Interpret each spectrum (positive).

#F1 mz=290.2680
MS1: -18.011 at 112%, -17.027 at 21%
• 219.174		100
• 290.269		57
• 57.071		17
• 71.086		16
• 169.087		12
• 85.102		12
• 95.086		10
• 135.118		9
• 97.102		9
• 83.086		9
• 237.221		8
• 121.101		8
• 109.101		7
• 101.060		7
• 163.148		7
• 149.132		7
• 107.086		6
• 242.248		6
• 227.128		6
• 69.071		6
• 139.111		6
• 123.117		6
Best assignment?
Ion formula C16H36NO3+; adduct and structure open. Another ion of the same compound would help confirm this. Much of the strong signal is not assigned to this ion. Elutes at 1041 s. Collision energy 30.

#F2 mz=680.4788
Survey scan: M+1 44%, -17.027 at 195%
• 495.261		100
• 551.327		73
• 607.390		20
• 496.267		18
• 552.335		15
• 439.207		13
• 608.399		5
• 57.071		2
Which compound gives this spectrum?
Tentative composition C42H67NO4P+. A better scan would help confirm this. Elutes at 1050 s. Collision energy 30.

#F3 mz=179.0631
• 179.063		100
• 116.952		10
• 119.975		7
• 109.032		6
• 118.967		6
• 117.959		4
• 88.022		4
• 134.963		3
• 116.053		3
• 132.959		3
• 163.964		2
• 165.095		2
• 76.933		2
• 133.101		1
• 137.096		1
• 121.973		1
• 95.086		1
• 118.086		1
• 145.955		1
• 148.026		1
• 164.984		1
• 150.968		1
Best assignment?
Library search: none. No confident formula. Elutes at 1045 s. Collision energy 30.

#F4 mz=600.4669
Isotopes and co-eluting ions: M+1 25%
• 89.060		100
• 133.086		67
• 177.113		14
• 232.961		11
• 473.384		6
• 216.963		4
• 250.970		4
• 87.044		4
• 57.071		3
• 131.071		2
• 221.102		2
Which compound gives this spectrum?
[M+NH4]+ of C30H62O10; probably Polidocanol, CCCCCCCCCCCCOCCOCCOCCOCCOCCOCCOCCOCCOCCO or a near isomer. Class: Organooxygen compounds. Estimated probability 0.86. Elutes at 1038 s. Collision energy 30.
Ranked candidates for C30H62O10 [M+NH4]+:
Polidocanol, CCCCCCCCCCCCOCCOCCOCCOCCOCCOCCOCCOCCOCCO, p=86%
other, p=14%
Peaks:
473.384 C27H53O6+
177.113 C8H17O4+
133.086 C6H13O3+
89.060 C4H9O2+

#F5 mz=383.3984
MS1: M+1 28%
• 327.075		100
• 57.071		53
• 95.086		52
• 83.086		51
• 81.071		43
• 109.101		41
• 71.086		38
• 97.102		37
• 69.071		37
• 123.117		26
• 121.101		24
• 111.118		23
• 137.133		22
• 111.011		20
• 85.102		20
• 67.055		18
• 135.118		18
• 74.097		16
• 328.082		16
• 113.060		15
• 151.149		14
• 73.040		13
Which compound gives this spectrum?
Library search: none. No confident formula. Fragments with one fitting formula: 151.149 C11H19+, 137.133 C10H17+, 135.118 C10H15+, 121.101 C9H13+, 113.060 C6H9O2+, 111.118 C8H15+, 109.101 C8H13+, 97.102 C7H13+, 95.086 C7H11+, 85.102 C6H13+, 83.086 C6H11+, 81.071 C6H9+, 74.097 C4H12N+, 73.040 C2H5N2O+, 71.086 C5H11+, 69.071 C5H9+. Elutes at 1043 s. Collision energy 30.

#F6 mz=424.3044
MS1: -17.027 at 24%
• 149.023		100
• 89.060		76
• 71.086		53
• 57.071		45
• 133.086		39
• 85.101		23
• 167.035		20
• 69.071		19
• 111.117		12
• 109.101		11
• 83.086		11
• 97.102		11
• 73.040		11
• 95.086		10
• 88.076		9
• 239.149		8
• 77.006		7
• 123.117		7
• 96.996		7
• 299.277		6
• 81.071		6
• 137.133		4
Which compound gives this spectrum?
Tentative composition C24H42NO5+. The call may need more than this one scan. Estimated probability 0.69. Elutes at 1051 s. Collision energy 30.
Ranked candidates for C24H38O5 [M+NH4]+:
3-alpha-7-beta-12-keto, CC(CCC(=O)O)C1CCC2C3C(O)CC4CC(O)CCC4(C)C3CC(=O)C12C, p=11%
other, p=89%
Peaks:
167.035 C8H7O4+
149.023 C8H5O3+
137.133 C10H17+
123.117 C9H15+
111.117 C8H15+
109.101 C8H13+
97.102 C7H13+
95.086 C7H11+
85.101 C6H13+
83.086 C6H11+
81.071 C6H9+
71.086 C5H11+
69.071 C5H9+
57.071 C4H9+

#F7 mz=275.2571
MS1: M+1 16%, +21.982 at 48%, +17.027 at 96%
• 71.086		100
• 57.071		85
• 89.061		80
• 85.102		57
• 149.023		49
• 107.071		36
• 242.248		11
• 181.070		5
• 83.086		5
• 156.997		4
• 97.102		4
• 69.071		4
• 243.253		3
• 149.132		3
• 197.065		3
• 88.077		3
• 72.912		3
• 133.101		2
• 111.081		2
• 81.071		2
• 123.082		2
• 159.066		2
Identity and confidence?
[M+H]+ of C16H34O3; probably 2-(2-dodecoxyethoxy)ethanol, CCCCCCCCCCCCOCCOCCO or a near isomer. Class: Organooxygen compounds. Estimated probability 0.75. Elutes at 1043 s. Collision energy 30.
Ranked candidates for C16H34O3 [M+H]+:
2-(2-dodecoxyethoxy)ethanol, CCCCCCCCCCCCOCCOCCO, p=75%
other, p=25%
Peaks:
107.071 C4H11O3+
85.102 C6H13+
83.086 C6H11+
71.086 C5H11+
57.071 C4H9+

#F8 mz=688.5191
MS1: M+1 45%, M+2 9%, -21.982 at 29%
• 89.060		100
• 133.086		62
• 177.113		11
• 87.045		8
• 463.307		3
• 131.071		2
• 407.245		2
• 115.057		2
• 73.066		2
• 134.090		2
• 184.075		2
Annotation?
Likely formula C34H70O12 ([M+NH4]+, ion C34H74NO12+). Class: Organooxygen compounds. Estimated probability 0.86. Elutes at 1040 s. Collision energy 30.
Ranked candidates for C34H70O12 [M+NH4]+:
CCCCCCCCCCCCOCCOCCOCCOCCOCCOCCOCCOCCOCCOCCOCCO, p=36%
CCCCCCCCCCC(C)OCCOCCOCCOCCOCCOCCOCCOCCOCCOCCOCCO (in silico), p=4%
other, p=60%
Peaks:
177.113 C8H17O4+
133.086 C6H13O3+
89.060 C4H9O2+
87.045 C4H7O2+

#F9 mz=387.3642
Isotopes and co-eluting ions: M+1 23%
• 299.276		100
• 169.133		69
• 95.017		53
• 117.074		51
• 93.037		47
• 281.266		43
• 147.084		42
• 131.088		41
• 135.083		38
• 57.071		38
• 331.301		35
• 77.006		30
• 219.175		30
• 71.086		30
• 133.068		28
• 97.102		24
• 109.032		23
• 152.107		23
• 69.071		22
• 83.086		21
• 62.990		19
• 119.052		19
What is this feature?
Tentative composition C23H48NO3+. The selected precursor is its M+1 isotope peak. Elutes at 1043 s. Collision energy 30.

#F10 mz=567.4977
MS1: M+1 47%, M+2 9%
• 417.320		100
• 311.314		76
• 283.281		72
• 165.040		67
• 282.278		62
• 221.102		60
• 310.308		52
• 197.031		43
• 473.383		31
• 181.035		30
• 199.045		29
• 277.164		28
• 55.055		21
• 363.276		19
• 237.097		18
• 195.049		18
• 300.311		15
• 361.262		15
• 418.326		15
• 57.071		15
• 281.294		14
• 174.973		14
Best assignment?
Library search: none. No confident formula. Elutes at 1048 s. Collision energy 30.

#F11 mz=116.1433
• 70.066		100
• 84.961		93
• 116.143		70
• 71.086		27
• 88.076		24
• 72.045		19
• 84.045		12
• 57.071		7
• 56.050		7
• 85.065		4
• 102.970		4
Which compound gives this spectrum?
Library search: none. No confident formula. Mass differences fit C2H7N to 71.086. Fragments with one fitting formula: 71.086 C5H11+. Elutes at 1044 s. Collision energy 30.

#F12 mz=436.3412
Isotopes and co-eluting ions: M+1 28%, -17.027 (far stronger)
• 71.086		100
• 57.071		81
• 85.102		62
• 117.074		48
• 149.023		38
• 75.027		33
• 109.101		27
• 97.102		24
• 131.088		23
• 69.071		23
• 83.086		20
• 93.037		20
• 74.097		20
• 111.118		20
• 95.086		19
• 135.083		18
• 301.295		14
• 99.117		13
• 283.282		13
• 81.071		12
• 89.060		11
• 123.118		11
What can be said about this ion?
Tentative composition C26H46NO4+. Estimated probability 0.86. Elutes at 1039 s. Collision energy 30.
Peaks:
123.118 C9H15+
111.118 C8H15+
109.101 C8H13+
99.117 C7H15+
97.102 C7H13+
95.086 C7H11+
85.102 C6H13+
83.086 C6H11+
81.071 C6H9+
74.097 C4H12N+
71.086 C5H11+
69.071 C5H9+
57.071 C4H9+

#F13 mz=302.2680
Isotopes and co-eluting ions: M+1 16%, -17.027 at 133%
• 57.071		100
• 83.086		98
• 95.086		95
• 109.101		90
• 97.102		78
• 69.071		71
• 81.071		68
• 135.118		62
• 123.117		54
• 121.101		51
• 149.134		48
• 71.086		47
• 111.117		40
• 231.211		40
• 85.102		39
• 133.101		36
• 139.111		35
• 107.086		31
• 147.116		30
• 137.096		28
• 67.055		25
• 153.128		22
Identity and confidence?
Likely formula C17H32O3 ([M+NH4]+, ion C17H36NO3+). Estimated probability 0.88. Elutes at 1049 s. Collision energy 30.
Peaks:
231.211 C17H27+ (loss of H9NO3)
153.128 C10H17O+
149.134 C11H17+
139.111 C9H15O+
137.096 C9H13O+
135.118 C10H15+
133.101 C10H13+
123.117 C9H15+
121.101 C9H13+
111.117 C8H15+
109.101 C8H13+
107.086 C8H11+
97.102 C7H13+
95.086 C7H11+
85.102 C6H13+
83.086 C6H11+
81.071 C6H9+
71.086 C5H11+
69.071 C5H9+
67.055 C5H7+
57.071 C4H9+

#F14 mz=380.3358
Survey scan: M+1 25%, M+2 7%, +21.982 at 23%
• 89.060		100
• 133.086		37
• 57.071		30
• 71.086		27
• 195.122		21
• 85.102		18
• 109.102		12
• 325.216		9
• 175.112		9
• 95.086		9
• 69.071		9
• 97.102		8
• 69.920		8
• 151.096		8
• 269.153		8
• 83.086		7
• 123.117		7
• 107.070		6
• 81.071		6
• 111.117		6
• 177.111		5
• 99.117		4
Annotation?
[M+NH4]+ of C20H42O5; probably 3,6,9,12-Tetraoxatetracosan-1-ol, CCCCCCCCCCCCOCCOCCOCCOCCO or a near isomer. Estimated probability 0.78. Elutes at 1048 s. Collision energy 30.
Ranked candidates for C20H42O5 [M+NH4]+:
3,6,9,12-Tetraoxatetracosan-1-ol, CCCCCCCCCCCCOCCOCCOCCOCCO, p=78%
2-[2-[2-[2-(5-methylundecoxy)ethoxy]ethoxy]ethoxy]ethanol, CCCCCCC(C)CCCCOCCOCCOCCOCCO, p=5%
other, p=17%
Peaks:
151.096 C6H15O4+
123.117 C9H15+
111.117 C8H15+
109.102 C8H13+
107.070 C4H11O3+
99.117 C7H15+
97.102 C7H13+
95.086 C7H11+
85.102 C6H13+
83.086 C6H11+
81.071 C6H9+
71.086 C5H11+
69.071 C5H9+
57.071 C4H9+

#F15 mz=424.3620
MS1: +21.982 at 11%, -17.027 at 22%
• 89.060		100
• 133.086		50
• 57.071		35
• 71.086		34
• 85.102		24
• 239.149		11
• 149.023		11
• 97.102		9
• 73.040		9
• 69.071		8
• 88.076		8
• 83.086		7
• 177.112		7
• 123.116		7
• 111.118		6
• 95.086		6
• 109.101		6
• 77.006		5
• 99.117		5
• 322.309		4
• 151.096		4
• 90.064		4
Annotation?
[M+NH4]+ of C22H46O6; probably Laureth-5, CCCCCCCCCCCCOCCOCCOCCOCCOCCO or a near isomer. Class: Organooxygen compounds. Estimated probability 0.83. Elutes at 1048 s. Collision energy 30.
Ranked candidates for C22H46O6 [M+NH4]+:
Laureth-5, CCCCCCCCCCCCOCCOCCOCCOCCOCCO, p=37%
CCCCCCCCC(C)CCOCCOCCOCCOCCOCCO, p=5%
other, p=58%
Peaks:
239.149 C10H23O6+
151.096 C6H15O4+
123.116 C9H15+
111.118 C8H15+
109.101 C8H13+
99.117 C7H15+
97.102 C7H13+
95.086 C7H11+
85.102 C6H13+
83.086 C6H11+
71.086 C5H11+
69.071 C5H9+
57.071 C4H9+

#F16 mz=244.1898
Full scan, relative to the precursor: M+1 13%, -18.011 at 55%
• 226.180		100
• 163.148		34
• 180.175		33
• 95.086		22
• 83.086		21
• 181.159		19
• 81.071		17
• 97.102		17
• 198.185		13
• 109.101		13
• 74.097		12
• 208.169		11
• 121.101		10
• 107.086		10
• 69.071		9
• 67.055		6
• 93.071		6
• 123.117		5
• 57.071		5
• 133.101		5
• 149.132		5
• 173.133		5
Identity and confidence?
Likely formula C13H25NO3 ([M+H]+, ion C13H26NO3+). Class: Fatty Acyls. Estimated probability 0.96. Elutes at 1040 s. Collision energy 30.
Ranked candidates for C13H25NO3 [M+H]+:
13-amino-13-oxotridecanoic acid, NC(=O)CCCCCCCCCCCC(=O)O (in silico), p=21%
other, p=79%
Peaks:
181.159 C12H21O+ (loss of CH5NO2)
180.175 C12H22N+ (loss of CH2O2 + H2O)
173.133 C13H17+ (loss of H9NO3)
163.148 C12H19+ (loss of CH7NO3)
133.101 C10H13+
123.117 C9H15+
121.101 C9H13+
109.101 C8H13+
107.086 C8H11+
97.102 C7H13+
95.086 C7H11+
93.071 C7H9+
83.086 C6H11+
81.071 C6H9+
74.097 C4H12N+
69.071 C5H9+
67.055 C5H7+
57.071 C4H9+

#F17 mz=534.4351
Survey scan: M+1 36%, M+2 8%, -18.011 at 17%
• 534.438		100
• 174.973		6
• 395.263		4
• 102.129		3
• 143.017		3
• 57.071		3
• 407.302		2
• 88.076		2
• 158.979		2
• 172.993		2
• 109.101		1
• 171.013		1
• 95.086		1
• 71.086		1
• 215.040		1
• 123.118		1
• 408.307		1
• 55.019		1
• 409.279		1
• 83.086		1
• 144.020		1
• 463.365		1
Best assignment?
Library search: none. No confident formula. Fragments with one fitting formula: 109.101 C8H13+, 95.086 C7H11+, 88.076 C4H10NO+, 83.086 C6H11+, 71.086 C5H11+. Elutes at 1047 s. Collision energy 30.

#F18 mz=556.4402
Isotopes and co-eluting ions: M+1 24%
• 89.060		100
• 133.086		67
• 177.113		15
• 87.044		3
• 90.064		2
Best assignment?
[M+NH4]+ of C28H58O9; probably Octaethylene glycol monododecyl ether, CCCCCCCCCCCCOCCOCCOCCOCCOCCOCCOCCOCCO or a near isomer. Class: Organooxygen compounds. Estimated probability 0.71. Elutes at 1038 s. Collision energy 30.
Ranked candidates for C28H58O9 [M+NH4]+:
Octaethylene glycol monododecyl ether, CCCCCCCCCCCCOCCOCCOCCOCCOCCOCCOCCOCCO, p=71%
other, p=29%
Peaks:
177.113 C8H17O4+
133.086 C6H13O3+
89.060 C4H9O2+

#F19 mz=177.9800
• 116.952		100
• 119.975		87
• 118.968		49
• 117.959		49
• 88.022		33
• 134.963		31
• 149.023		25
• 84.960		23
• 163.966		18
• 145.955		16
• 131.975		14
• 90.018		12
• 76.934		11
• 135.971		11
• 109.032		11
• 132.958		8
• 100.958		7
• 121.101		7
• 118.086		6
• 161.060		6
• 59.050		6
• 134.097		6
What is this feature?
Reads as inorganic or metal-containing ion. Estimated probability 0.80. Elutes at 1040 s. Collision energy 30.

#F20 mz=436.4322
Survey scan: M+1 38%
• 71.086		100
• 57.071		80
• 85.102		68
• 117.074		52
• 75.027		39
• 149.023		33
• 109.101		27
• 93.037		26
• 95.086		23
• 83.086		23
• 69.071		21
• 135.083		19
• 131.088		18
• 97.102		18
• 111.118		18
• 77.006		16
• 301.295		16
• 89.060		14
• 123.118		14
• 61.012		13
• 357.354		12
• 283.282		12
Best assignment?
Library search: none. No confident formula. Fragments with one fitting formula: 111.118 C8H15+, 109.101 C8H13+, 97.102 C7H13+, 95.086 C7H11+, 89.060 C4H9O2+, 85.102 C6H13+, 83.086 C6H11+, 71.086 C5H11+, 69.071 C5H9+. Elutes at 1050 s. Collision energy 30.

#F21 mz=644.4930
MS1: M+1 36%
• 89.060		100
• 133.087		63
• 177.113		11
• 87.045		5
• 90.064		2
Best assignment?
Likely formula C32H66O11 ([M+NH4]+, ion C32H70NO11+). Estimated probability 0.88. Elutes at 1039 s. Collision energy 30.
Ranked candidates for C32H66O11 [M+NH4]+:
CCCCCCCCCCCCOCCOCCOCCOCCOCCOCCOCCOCCOCCOCCO, p=37%
CC(C)CC(C)CC(CC(C)C)OCCOCCOCCOCCOCCOCCOCCOCCOCCOCCO, p=6%
CCCCCCCCCCC(C)OCCOCCOCCOCCOCCOCCOCCOCCOCCOCCO (in silico), p=4%
other, p=53%
Peaks:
177.113 C8H17O4+
133.087 C6H13O3+
89.060 C4H9O2+
87.045 C4H7O2+

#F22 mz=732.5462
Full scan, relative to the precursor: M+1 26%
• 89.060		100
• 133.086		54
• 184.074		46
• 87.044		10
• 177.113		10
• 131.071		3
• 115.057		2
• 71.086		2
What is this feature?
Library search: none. No confident formula. Fragments with one fitting formula: 133.086 C6H13O3+, 89.060 C4H9O2+, 87.044 C4H7O2+. Commonly read as 133.086 (polyethylene glycol unit), 89.060 (polyethylene glycol unit), though other structures fit. Elutes at 1042 s. Collision energy 30.

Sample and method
Species: Homo sapiens
MS platform: Agilent 6545 QTOF
Preparation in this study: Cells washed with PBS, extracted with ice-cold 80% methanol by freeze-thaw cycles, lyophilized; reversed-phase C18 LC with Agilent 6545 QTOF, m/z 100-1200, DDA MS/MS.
Extract: 80% methanol
Material: breast cancer cells
Genotype: control (empty vector)
Strain: MDA-MB-231
Run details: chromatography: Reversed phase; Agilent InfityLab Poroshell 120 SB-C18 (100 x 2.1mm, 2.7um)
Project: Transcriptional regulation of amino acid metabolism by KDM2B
